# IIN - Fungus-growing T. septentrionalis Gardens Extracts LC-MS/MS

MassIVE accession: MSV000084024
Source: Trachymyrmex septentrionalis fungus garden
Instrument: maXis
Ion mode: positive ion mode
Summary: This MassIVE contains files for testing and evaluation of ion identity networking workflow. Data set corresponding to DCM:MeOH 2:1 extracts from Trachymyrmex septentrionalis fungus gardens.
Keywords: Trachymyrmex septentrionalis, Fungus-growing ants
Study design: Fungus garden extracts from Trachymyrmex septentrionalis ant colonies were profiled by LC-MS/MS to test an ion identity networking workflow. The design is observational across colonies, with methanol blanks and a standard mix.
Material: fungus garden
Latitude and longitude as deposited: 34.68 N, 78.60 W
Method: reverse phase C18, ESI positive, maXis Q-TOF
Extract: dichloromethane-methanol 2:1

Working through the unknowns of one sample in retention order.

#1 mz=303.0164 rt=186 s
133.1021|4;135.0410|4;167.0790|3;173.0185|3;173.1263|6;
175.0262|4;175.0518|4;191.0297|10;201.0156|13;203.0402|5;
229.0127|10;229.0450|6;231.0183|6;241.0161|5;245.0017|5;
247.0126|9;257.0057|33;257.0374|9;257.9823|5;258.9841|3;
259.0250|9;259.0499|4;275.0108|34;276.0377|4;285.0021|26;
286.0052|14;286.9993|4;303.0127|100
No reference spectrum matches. No formula scored well. Precursor loses CO2 to 259.0250.

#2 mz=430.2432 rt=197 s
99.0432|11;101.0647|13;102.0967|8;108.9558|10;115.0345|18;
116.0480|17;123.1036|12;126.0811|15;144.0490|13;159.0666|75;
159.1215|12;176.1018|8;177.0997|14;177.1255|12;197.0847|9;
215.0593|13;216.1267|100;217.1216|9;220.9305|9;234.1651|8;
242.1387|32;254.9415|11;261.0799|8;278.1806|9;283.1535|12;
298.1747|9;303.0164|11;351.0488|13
Composition C21H36NO8+; not identified further. A better scan would help confirm this. Much of the strong signal is not assigned to this ion.

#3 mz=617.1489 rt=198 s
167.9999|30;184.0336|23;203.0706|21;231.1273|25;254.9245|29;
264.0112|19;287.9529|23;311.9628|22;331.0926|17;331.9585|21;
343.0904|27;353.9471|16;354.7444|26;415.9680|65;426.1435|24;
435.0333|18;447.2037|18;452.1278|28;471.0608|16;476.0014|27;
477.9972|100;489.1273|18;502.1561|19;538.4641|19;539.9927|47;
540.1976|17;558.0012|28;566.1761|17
Composition C27H30NaO15+; not identified further. A better scan would help confirm this. Much of the strong signal is not assigned to this ion.

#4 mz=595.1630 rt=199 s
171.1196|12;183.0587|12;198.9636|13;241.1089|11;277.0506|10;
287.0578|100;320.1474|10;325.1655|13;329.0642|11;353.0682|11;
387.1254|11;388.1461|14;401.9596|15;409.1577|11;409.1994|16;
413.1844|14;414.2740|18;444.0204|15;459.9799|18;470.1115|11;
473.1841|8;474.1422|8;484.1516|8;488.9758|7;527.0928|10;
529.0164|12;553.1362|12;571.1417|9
Ion formula probably C27H31O15+.

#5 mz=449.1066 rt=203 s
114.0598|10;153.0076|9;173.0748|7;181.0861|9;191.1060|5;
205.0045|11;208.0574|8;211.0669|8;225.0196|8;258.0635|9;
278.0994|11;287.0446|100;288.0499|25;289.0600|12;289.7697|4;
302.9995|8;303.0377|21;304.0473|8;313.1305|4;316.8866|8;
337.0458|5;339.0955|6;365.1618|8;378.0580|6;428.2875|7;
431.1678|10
Composition C21H21O11+; not identified further. Much of the strong signal is not assigned to this ion.

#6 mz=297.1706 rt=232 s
98.0683|17;99.0453|13 C5H7O2+ (loss of C11H18O3);107.0877|10;118.0883|9;137.0104|9;
145.1010|13 C11H13+ (loss of C5H12O5);148.1183|10;150.0903|12;159.0790|11 C11H11O+ (loss of C5H14O4);163.0770|13;
171.1199|16;173.0954|10;173.1408|27;177.1234|8;178.1070|8;
182.1074|10;189.1120|14 C9H17O4+ (loss of C7H8O);189.1271|18 C13H17O+ (loss of C3H8O4);193.0968|9;197.1331|21 C15H17+ (loss of CH8O5);
215.0995|9;215.1489|14;216.1511|20;233.1535|100 C15H21O2+ (loss of CH2O2 + H2O);244.1325|9;
249.1551|8;253.1894|8;282.0708|9
Likely formula C16H24O5 ([M+H]+, ion C16H25O5+). A better scan would help confirm this. Estimated probability 0.77.

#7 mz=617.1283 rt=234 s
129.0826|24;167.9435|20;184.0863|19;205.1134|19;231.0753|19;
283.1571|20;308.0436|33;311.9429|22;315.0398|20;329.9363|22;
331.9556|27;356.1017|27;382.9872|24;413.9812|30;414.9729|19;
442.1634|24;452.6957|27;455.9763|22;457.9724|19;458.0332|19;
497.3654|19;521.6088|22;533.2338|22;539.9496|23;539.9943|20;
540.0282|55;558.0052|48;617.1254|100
Ion formula probably C30H26NaO13+. A better scan would help confirm this. Much of the strong signal is not assigned to this ion.

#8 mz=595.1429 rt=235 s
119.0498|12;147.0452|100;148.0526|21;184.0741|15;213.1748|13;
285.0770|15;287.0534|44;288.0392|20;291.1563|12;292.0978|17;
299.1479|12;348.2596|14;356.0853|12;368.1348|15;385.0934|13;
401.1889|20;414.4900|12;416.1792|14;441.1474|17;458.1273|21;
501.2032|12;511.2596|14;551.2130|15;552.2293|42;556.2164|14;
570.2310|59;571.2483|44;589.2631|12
Likely Tiliroside, O=C(C=Cc1ccc(O)cc1)OCC1OC(Oc2c(-c3ccc(O)cc3)oc3cc(O)cc(O)c3c2=O)C(O)C(O)C1O or a close isomer (C30H26O13, [M+H]+). Much of the strong signal is not assigned to this ion.

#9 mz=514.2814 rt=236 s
123.0766|14;126.0158|34;137.0928|16;147.0904|21;157.1132|14;
199.1555|18;208.0585|21 C10H10NO4+;208.0807|39 C7H14NO6+;211.1451|30;222.0844|14;
225.1561|16;227.1553|15;229.1597|14 C16H21O+;237.1649|16;253.1717|33;
259.1163|13;279.1868|14;317.2202|13;317.2491|16;327.1302|14;
333.2056|15 C20H29O4+ (loss of C6H15NO3S);335.2343|100 C24H31O+ (loss of C2H13NO6S);336.2292|26;336.2613|21;353.2505|17;
354.2322|17 C16H36NO5S+ (loss of C10H8O2);460.2487|21;478.2413|21
Ion formula probably C26H44NO7S+. Likely class: Steroids and steroid derivatives. Estimated probability 0.54.

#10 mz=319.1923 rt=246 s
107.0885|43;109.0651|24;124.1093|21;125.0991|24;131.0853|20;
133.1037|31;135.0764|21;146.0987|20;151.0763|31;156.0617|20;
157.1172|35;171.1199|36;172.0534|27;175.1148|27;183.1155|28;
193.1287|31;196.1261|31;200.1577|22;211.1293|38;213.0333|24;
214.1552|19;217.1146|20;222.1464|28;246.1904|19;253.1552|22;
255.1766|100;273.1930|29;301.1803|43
Ion formula probably C19H27O4+. A better scan would help confirm this. Much of the strong signal is not assigned to this ion.

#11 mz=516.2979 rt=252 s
95.0866|6 C7H11+;126.0206|30 C2H8NO3S+;128.0148|6;157.1176|11;185.1318|9 C14H17+;
195.0724|6;208.0646|100 C7H14NO4S+;209.0649|7 C7H13O7+;211.1535|8;213.1632|22 C16H21+;
227.1776|7 C17H23+;229.1557|8;233.1360|9 C15H21S+;255.2117|17 C19H27+;287.1794|8;
303.1510|6;304.1907|8 C18H26NO3+;311.1009|7;312.1589|6;317.1559|6;
319.2560|7;337.2465|24;338.2545|14 C16H36NO6+ (loss of C10H10OS);367.7217|6;397.6612|6;
462.2829|18 C26H40NO6+ (loss of H6OS);462.3297|7;463.2802|7
Likely CC(CCC(=O)NCCS(=O)(=O)O)C1C(O)CC2C3C(O)CC4CC(O)CCC4(C)C3CCC21C or a close isomer (C26H45NO7S, [M+H]+). Estimated probability 0.73.

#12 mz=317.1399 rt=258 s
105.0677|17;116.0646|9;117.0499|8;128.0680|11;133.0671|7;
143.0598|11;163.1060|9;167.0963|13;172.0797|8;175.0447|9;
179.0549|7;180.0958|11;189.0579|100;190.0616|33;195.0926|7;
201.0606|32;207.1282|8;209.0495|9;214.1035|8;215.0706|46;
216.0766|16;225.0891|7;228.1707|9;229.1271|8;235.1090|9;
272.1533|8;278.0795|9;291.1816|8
Ion formula probably C18H21O5+. A better scan would help confirm this. Much of the strong signal is not assigned to this ion.

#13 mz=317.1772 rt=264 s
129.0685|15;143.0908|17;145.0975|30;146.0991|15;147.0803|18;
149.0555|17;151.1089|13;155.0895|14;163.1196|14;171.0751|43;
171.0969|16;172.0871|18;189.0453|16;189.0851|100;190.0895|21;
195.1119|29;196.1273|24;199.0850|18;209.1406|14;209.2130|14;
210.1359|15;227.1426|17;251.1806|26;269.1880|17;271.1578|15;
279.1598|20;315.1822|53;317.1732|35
Composition C19H25O4+; not identified further. A better scan would help confirm this. Much of the strong signal is not assigned to this ion.

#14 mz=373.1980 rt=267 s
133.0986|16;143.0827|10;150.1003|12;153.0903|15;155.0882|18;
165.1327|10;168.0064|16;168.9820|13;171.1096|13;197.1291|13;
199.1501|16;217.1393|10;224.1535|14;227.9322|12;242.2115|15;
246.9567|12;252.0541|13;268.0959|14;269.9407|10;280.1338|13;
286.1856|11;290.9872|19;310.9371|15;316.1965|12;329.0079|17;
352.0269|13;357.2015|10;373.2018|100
Ion formula probably C20H30NaO5+.

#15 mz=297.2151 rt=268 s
115.0571|14;136.0976|7 C5H14NO3+ (loss of C11H15N);145.0964|8 C6H13N2O2+ (loss of C10H16O);150.1229|11;154.0866|13 C8H12NO2+ (loss of C8H17NO);
158.9290|9;165.1252|14;173.0563|12;178.1233|28 C11H16NO+ (loss of C5H13NO2);179.1252|8;
183.1141|8 C9H15N2O2+ (loss of C7H14O);187.1114|9 C13H15O+ (loss of C3H14N2O2);194.9074|9;195.1499|100 C11H19N2O+ (loss of C5H10O2);196.1577|13;
199.0154|10;199.1096|11;203.1338|7;209.1410|8;215.1042|7;
223.1294|9;229.0748|8;233.1428|15;237.1661|11;245.1625|7;
253.0751|9;277.0693|8;281.1666|8
Likely formula C16H28N2O3 ([M+H]+, ion C16H29N2O3+). A better scan would help confirm this. Estimated probability 0.73.

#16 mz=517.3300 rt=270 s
119.0882|19 C6H15S+;121.0989|25;126.0256|36;133.1008|37 C10H13+;147.1142|22;
148.0022|19;159.1238|32;177.1771|21;189.1631|41 C14H21+;190.1153|20;
191.1526|32 C12H19N2+;201.1607|32 C10H21N2O2+;204.1213|21 C9H18NO4+;208.0746|18 C14H10NO+;211.1412|23;
215.1787|29 C16H23+;229.1965|32;262.1038|20;302.0871|20;314.1338|26;
339.2574|18;339.2898|35 C21H39O3+ (loss of C5H10N2O3S);340.2724|25;445.1222|18;464.2879|100;
465.2774|51 C25H41N2O4S+ (loss of CH8O2);466.2775|42;502.2292|40
Ion formula probably C26H49N2O6S+. Estimated probability 0.85.
Ranked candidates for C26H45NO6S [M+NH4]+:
Taurodeoxycholic acid, CC(CCC(=O)NCCS(=O)(=O)O)C1CCC2C3CCC4CC(O)CCC4(C)C3CC(O)C12C 6%
CC(CCC(=O)NCCS(=O)(=O)O)C1CCC2C1C(C)CC1C2C(O)CC2CC(O)CCC21C 5%
CC(CCC(=O)NCCS(=O)(=O)O)C1CCC2C3C(O)CC4C(O)CCCC4(C)C3CCC12C 3%
none of these 86%

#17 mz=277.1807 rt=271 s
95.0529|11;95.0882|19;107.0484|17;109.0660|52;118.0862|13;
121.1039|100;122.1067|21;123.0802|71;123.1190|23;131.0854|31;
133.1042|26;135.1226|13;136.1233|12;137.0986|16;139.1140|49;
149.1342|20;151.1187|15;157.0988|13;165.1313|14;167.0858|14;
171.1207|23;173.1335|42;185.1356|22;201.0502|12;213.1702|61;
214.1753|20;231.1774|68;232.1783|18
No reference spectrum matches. No formula scored well. Fragments with one fitting formula: 131.0854 C10H11+, 109.0660 C7H9O+.

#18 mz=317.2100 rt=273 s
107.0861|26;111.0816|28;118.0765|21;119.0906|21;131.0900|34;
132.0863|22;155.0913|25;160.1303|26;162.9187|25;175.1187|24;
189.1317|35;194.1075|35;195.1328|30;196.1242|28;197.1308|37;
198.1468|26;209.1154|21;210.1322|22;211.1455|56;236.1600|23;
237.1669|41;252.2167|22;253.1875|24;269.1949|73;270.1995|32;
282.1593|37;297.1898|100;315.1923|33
Ion formula probably C20H29O3+. Much of the strong signal is not assigned to this ion.

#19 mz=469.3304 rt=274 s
107.0874|33;119.0845|29 C9H11+;121.1031|22;123.1131|19;131.0867|20 C10H11+;
133.1008|47 C10H13+;143.0917|24;145.1004|27 C11H13+;157.1031|20;159.1177|47 C12H15+;
161.1346|29;171.1205|24;173.1326|30 C13H17+;175.1467|65 C13H19+;185.1349|42;
187.1504|100;199.1501|68;201.1639|60 C15H21+;203.1436|33 C14H19O+;211.1492|20 C16H19+;
213.1626|21 C16H21+;215.1815|42;219.1748|54 C15H23O+;225.1682|28;227.1800|23 C17H23+;
249.1495|19 C15H21O3+;405.3182|84 C29H41O+ (loss of CH2O2 + H2O);423.3280|22 C29H43O2+ (loss of CH2O2)
Composition C30H45O4+; not identified further. Estimated probability 1.00.
